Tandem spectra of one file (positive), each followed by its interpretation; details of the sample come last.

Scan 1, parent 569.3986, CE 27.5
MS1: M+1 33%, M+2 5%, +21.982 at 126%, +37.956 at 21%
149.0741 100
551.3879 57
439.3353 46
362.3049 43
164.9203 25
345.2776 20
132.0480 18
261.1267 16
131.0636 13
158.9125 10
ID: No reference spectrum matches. Tentative formulas, best first: C31H57N2O5S+, score 0.13. Losses from the precursor: H2O to 551.3879. Elutes at 9.4 min.

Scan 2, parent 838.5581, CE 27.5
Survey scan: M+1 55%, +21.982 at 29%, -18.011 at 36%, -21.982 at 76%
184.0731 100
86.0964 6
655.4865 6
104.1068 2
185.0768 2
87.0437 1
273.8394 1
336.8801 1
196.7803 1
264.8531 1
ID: Best ion formula, uncertain: C44H82NNaO10P+. Another ion of the same compound would help confirm this. Estimated probability 0.69. Elutes at 8.8 min.
Fragment ions: 655.4865: C41H68O4P+; 86.0964: C5H12N+

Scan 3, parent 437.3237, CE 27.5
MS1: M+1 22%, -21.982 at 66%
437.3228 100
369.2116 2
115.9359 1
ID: Best ion formula, uncertain: C24H46NaO5+. Another ion of the same compound would help confirm this. Elutes at 9.0 min.

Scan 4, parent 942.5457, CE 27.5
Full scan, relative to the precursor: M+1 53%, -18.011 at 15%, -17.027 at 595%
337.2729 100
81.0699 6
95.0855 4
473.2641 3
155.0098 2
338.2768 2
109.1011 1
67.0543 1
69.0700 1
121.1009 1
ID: Tentatively CCCCCC=CCC=CCCCCCCCC(=O)OCC(O)COP(=O)(O)OCC(O)COP(=O)(O)OCC(O)COC(=O)CCCCCCCC=CCC=CCCCCC or a related isomer (C45H82O15P2, [M+NH4]+). Another ion of the same compound would help confirm this. Estimated probability 0.59. Elutes at 9.8 min.
Fragment ions: 337.2729: C21H37O3+; 95.0855: C7H11+; 81.0699: C6H9+

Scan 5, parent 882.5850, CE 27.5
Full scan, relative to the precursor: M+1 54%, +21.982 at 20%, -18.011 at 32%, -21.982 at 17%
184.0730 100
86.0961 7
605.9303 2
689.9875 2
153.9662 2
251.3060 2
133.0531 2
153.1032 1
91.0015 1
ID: Best ion formula, uncertain: C48H85NO11P+. Estimated probability 0.72. Elutes at 8.7 min.
Fragment ions: 86.0961: C5H12N+

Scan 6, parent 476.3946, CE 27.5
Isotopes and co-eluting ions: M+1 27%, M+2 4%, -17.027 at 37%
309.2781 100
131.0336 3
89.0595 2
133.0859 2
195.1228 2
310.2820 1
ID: The ion is C26H54NO6+. Much of the strong signal is not assigned to this ion. Elutes at 8.8 min.

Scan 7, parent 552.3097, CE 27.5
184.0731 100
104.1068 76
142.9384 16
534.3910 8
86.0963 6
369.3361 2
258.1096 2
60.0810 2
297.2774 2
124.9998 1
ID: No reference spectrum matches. Tentative formulas, best first: C29H47NO7P+, score 0.12. Small ions: 104.1068 C5H14NO+, 86.0963 C5H12N+. Often a marker: 104.1068 (choline); isomers are possible. The spectrum may be mixed. Elutes at 9.2 min.

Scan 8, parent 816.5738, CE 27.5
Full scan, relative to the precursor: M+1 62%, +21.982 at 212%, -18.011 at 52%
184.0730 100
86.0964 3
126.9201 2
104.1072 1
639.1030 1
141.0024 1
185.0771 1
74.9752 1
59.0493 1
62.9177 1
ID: Best ion formula, uncertain: C44H83NO10P+. Likely class: Glycerophospholipids. Estimated probability 0.81. Elutes at 8.9 min.

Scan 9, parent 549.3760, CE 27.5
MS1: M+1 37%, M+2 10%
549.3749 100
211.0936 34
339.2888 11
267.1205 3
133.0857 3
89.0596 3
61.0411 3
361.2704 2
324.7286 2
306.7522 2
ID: Best ion formula, uncertain: C30H54NaO7+. Elutes at 8.8 min.
Fragment ions: 549.3749: precursor; 361.2704: C21H38NaO3+; 339.2888: C21H39O3+; 267.1205: C12H20NaO5+; 211.0936: C9H16NaO4+

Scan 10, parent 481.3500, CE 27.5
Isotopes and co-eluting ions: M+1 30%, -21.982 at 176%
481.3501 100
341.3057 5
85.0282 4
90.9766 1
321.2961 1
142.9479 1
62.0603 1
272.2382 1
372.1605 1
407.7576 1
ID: C26H50NaO6+; most likely C26H50O6 as [M+Na]+. No structure assigned. Another ion of the same compound would help confirm this. Estimated probability 0.78. Elutes at 8.8 min.
Fragment ions: 481.3501: precursor; 341.3057: C21H41O3+; 85.0282: C4H5O2+

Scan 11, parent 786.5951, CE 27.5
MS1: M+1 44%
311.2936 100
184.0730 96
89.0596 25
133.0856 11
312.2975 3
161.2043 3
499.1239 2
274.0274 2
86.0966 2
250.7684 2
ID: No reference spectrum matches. No formula scored well. Small ions: 133.0856 C6H13O3+, 89.0596 C4H9O2+. Often a marker: 89.0596 (polyethylene glycol unit); isomers are possible. Elutes at 9.1 min.

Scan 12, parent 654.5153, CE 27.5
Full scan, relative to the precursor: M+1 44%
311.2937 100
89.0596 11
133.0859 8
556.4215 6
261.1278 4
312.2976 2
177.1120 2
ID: Likely CCCCCCCCCCCCCCCCCC(=O)OCCOCCOCCOCCOCCOCCOCCOCCO or a close isomer (C34H68O10, [M+NH4]+). Likely class: Fatty Acyls. Estimated probability 0.74. Elutes at 9.7 min.
Structure candidates for C34H68O10 [M+NH4]+, most likely first: CCCCCCCCCCCCCCCCCC(=O)OCCOCCOCCOCCOCCOCCOCCOCCO (0.74); other (0.26)
Fragment ions: 556.4215: C31H58NO7+; 311.2937: C20H39O2+

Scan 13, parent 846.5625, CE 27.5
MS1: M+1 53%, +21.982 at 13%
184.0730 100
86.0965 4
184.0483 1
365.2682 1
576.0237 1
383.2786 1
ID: Likely the lipid PC 40:8;O (C48H80NO9P, [M+H]+). Estimated probability 0.72. Elutes at 8.9 min.

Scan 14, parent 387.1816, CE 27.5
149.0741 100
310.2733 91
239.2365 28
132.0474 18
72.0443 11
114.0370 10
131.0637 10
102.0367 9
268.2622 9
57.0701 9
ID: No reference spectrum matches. No formula scored well. Small ions: 72.0443 C3H6NO+, 57.0701 C4H9+. The spectrum may be mixed. Elutes at 8.8 min.

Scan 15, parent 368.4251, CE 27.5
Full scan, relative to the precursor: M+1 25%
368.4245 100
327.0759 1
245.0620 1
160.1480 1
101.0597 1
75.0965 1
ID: Best ion formula, uncertain: C25H54N+. Elutes at 9.4 min.

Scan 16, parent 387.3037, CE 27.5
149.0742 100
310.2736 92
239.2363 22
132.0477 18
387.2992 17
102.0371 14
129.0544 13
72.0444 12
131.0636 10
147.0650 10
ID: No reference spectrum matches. Tentative formulas, best first: C21H43N2O2S+, score 0.13. Small ions: 129.0544 C6H9O3+, 72.0444 C3H6NO+. The spectrum may be mixed. Elutes at 8.8 min.

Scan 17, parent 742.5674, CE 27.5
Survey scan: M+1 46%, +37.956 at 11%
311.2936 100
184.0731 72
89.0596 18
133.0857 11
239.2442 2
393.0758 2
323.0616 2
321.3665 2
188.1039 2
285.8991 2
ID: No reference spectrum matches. No formula scored well. Small ions: 133.0857 C6H13O3+, 89.0596 C4H9O2+. Often a marker: 89.0596 (polyethylene glycol unit); isomers are possible. Elutes at 9.3 min.

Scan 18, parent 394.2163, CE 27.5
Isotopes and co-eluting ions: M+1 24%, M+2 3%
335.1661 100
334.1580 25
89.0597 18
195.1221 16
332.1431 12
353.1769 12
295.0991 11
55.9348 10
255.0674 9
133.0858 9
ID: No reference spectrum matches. No formula scored well. Small ions: 133.0858 C6H13O3+, 89.0597 C4H9O2+. Often a marker: 89.0597 (polyethylene glycol unit); isomers are possible. Elutes at 8.8 min.

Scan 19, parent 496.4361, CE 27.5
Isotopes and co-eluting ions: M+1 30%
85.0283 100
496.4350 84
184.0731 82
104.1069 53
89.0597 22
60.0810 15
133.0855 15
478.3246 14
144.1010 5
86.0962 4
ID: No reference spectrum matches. No formula scored well. Small ions: 104.1069 C5H14NO+, 89.0597 C4H9O2+, 85.0283 C4H5O2+, 60.0810 C3H10N+. Often a marker: 104.1069 (choline), 89.0597 (polyethylene glycol unit), 85.0283 (the acylcarnitine marker); isomers are possible. Elutes at 9.3 min.

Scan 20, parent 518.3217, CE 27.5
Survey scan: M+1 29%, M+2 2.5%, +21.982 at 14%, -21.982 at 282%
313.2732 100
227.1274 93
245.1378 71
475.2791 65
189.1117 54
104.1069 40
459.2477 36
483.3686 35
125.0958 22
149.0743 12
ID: Tentatively the lipid LPE 19:0 (C24H50NO7P, [M+Na]+). This scan alone may not settle the call. Estimated probability 0.60. Elutes at 8.7 min.
Fragment ions: 475.2791: C22H45NaO7P+; 459.2477: C21H41NaO7P+; 313.2732: C19H37O3+; 227.1274: C12H19O4+; 189.1117: C9H17O4+; 125.0958: C8H13O+; 104.1069: C5H14NO+

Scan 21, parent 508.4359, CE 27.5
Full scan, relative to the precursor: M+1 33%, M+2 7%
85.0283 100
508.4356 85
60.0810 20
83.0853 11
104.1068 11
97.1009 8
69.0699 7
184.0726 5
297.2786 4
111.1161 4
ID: Best ion formula, uncertain: C31H58NO4+. Likely class: Fatty Acyls. Estimated probability 0.90. Elutes at 8.9 min.
Fragment ions: 508.4356: precursor; 297.2786: C19H37O2+; 111.1161: C8H15+; 104.1068: C5H14NO+; 97.1009: C7H13+; 85.0283: C4H5O2+; 83.0853: C6H11+; 69.0699: C5H9+; 60.0810: C3H10N+

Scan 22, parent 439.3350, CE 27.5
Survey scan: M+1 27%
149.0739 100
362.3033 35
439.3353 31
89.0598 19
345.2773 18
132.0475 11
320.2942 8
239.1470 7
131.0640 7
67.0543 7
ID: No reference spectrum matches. No formula scored well. Small ions: 89.0598 C4H9O2+, 67.0543 C5H7+. Often a marker: 89.0598 (polyethylene glycol unit); isomers are possible. Elutes at 9.2 min.

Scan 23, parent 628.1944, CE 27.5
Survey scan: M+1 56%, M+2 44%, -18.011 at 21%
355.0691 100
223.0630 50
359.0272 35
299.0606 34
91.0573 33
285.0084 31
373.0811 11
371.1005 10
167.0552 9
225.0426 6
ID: Likely siloxane background ion. Estimated probability 0.95. Elutes at 8.8 min.

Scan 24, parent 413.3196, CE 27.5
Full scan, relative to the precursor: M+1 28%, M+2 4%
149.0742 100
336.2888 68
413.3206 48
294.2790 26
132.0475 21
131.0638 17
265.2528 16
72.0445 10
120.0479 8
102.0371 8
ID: C23H45N2O2S+; most likely C23H44N2O2S as [M+H]+. No structure assigned. Estimated probability 0.89. Elutes at 9.1 min.
Structure candidates for C23H44N2O2S [M+H]+, most likely first: CCCCCCCCC=CCCCCCCCC(=O)NCCC(=O)NCCS (in silico) (0.18); other (0.82)
Fragment ions: 413.3206: precursor; 336.2888: C21H38NO2+; 294.2790: C19H36NO+; 265.2528: C18H33O+; 149.0742: C5H13N2OS+; 132.0475: C5H10NOS+; 131.0638: C5H11N2S+; 120.0479: C4H10NOS+; 102.0371: C4H8NS+; 72.0445: C3H6NO+

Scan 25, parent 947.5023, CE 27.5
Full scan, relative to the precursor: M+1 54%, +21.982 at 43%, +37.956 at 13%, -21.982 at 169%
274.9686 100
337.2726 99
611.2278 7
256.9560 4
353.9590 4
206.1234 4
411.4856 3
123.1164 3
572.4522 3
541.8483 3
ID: Tentatively CCCCCC=CCC=CCCCCCCCC(=O)OCC(O)COP(=O)(O)OCC(O)COP(=O)(O)OCC(O)COC(=O)CCCCCCCC=CCC=CCCCCC or a related isomer (C45H82O15P2, [M+Na]+). Estimated probability 0.64. Elutes at 9.1 min.
Structure candidates for C45H82O15P2 [M+Na]+, most likely first: CCCCCC=CCC=CCCCCCCCC(=O)OCC(O)COP(=O)(O)OCC(O)COP(=O)(O)OCC(O)COC(=O)CCCCCCCC=CCC=CCCCCC (0.64); other (0.36)
Fragment ions: 337.2726: C21H37O3+; 274.9686: C3H10NaO9P2+

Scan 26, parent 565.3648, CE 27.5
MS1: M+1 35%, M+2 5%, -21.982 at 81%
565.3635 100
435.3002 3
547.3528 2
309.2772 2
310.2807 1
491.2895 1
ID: C29H54N2NaO5S+; most likely C29H54N2O5S as [M+Na]+. No structure assigned. Another ion of the same compound would help confirm this. Estimated probability 0.89. Elutes at 9.0 min.
Fragment ions: 565.3635: precursor; 547.3528: C29H52N2NaO4S+; 491.2895: C25H44N2NaO4S+; 435.3002: C23H44N2NaO2S+

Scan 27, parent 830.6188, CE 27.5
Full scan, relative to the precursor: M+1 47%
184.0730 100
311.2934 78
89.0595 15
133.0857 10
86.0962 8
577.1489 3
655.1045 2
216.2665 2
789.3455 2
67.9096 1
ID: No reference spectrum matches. No formula scored well. Small ions: 133.0857 C6H13O3+, 89.0595 C4H9O2+, 86.0962 C5H12N+. Often a marker: 89.0595 (polyethylene glycol unit); isomers are possible. Elutes at 8.8 min.

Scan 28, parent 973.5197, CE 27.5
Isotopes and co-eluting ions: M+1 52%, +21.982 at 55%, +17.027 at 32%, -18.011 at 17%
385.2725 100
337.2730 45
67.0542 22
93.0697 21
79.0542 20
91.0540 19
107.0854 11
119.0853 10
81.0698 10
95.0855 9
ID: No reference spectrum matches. No formula scored well. Small ions: 119.0853 C9H11+, 107.0854 C8H11+, 95.0855 C7H11+, 93.0697 C7H9+, 91.0540 C7H7+, 81.0698 C6H9+, 79.0542 C6H7+, 67.0542 C5H7+. Often a marker: 91.0540 (benzyl or tropylium); isomers are possible. Elutes at 8.9 min.

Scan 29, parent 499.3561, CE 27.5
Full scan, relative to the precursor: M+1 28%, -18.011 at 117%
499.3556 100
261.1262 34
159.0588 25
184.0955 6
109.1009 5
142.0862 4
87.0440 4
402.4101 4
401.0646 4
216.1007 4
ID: Best ion formula, uncertain: C27H51N2O4S+. Another ion of the same compound would help confirm this. Estimated probability 0.88. Elutes at 8.8 min.
Fragment ions: 499.3556: precursor; 159.0588: C6H11N2OS+; 142.0862: C7H12NO2+; 109.1009: C8H13+; 87.0440: C4H7O2+

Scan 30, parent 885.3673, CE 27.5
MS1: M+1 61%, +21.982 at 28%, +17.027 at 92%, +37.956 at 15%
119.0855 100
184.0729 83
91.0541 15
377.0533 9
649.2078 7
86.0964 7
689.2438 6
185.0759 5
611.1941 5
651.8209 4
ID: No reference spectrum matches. No formula scored well. Small ions: 119.0855 C9H11+, 91.0541 C7H7+, 86.0964 C5H12N+. Often a marker: 91.0541 (benzyl or tropylium); isomers are possible. Elutes at 8.8 min.

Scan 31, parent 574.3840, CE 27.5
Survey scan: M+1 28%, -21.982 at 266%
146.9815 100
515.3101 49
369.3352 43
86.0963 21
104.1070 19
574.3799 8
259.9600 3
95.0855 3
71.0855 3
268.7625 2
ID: C28H58NNaO7P+; most likely C28H58NO7P as [M+Na]+. No structure assigned. Estimated probability 0.87. Elutes at 8.8 min.
Structure candidates for C28H58NO7P [M+Na]+, most likely first: CC(C)CCCCCCCCCCCCCC(C)CC(=O)OCC(O)COP(=O)([O-])OCC[N+](C)(C)C (0.25); CCCCCCCCCCCCCCCCOC(C)(C)C(COP(=O)([O-])OCC[N+](C)(C)C)OC(C)=O (0.08); other (0.67)
Fragment ions: 574.3799: precursor; 515.3101: C25H49NaO7P+; 369.3352: C23H45O3+; 146.9815: C2H5NaO4P+; 104.1070: C5H14NO+; 86.0963: C5H12N+

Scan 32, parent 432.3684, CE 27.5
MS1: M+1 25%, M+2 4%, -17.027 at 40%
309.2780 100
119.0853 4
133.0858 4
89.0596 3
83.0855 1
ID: Best ion formula, uncertain: C24H50NO5+. This scan alone may not settle the call. Much of the strong signal is not assigned to this ion. Elutes at 9.0 min.

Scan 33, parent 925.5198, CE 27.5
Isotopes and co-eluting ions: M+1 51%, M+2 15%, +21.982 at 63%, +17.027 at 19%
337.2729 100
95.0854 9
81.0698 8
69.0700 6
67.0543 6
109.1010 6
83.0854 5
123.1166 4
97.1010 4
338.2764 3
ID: Tentatively CCCCCC=CCC=CCCCCCCCC(=O)OCC(O)COP(=O)(O)OCC(O)COP(=O)(O)OCC(O)COC(=O)CCCCCCCC=CCC=CCCCCC or a related isomer (C45H82O15P2, [M+H]+). Estimated probability 0.67. Elutes at 9.5 min.
Structure candidates for C45H82O15P2 [M+H]+, most likely first: CCCCCC=CCC=CCCCCCCCC(=O)OCC(O)COP(=O)(O)OCC(O)COP(=O)(O)OCC(O)COC(=O)CCCCCCCC=CCC=CCCCCC (0.67); other (0.33)
Fragment ions: 337.2729: C21H37O3+; 109.1010: C8H13+; 95.0854: C7H11+; 83.0854: C6H11+; 81.0698: C6H9+; 69.0700: C5H9+; 67.0543: C5H7+

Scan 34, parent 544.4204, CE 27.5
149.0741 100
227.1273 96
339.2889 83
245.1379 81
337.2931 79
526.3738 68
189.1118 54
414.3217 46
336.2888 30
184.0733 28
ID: The ion is C30H58NO7+. This scan alone may not settle the call. Estimated probability 0.96. The spectrum may be mixed. Elutes at 8.9 min.
Fragment ions: 414.3217: C23H44NO5+; 339.2889: C21H39O3+; 336.2888: C21H38NO2+; 245.1379: C12H21O5+; 227.1273: C12H19O4+; 189.1118: C9H17O4+

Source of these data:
Instrument: Thermo Q Exactive Orbitrap
Method: positive mode
Run type: pooled QC
Sample: genotype: WT; sample source: Heart; treatment: High Fat Diet; material: Heart
Project: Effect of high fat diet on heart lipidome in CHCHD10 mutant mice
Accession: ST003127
